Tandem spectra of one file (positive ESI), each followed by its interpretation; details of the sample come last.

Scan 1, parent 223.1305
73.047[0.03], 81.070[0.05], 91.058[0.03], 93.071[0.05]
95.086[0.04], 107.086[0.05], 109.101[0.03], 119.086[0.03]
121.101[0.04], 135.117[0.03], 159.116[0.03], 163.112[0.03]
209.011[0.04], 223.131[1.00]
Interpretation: Low-mass fragments fit 109.101 C8H13+, 95.086 C7H11+, 81.070 C6H9+. Observed at 6.5 min.

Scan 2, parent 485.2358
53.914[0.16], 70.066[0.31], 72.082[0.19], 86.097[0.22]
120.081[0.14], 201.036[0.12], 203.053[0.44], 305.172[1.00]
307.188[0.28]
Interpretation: Mass differences fit C6H12O6 to 305.172. Low-mass fragments fit 120.081 C8H10N+, 86.097 C5H12N+, 70.066 C4H8N+. Observed at 6.6 min.

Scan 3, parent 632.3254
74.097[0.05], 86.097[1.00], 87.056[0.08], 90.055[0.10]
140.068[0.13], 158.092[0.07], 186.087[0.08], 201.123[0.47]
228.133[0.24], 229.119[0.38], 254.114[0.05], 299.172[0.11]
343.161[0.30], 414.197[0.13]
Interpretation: Low-mass fragments fit 90.055 C3H8NO2+, 87.056 C3H7N2O+, 86.097 C5H12N+, 74.097 C4H12N+. Observed at 6.6 min.

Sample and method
Organism or sample type: Chlorogloeopsis fritschii PCC 6912
Instrument: Q Exactive HF
Study design: Twenty cyanobacterial strains were grown in shaking flasks to build reference metabolomes for microbeMASST. Supernatants were extracted by solid phase extraction and cell pellets with 80% methanol, so each strain is measured in two extract types.
Extract: solid phase extraction
Material: culture supernatant
Setting: shaking flask culture
Study: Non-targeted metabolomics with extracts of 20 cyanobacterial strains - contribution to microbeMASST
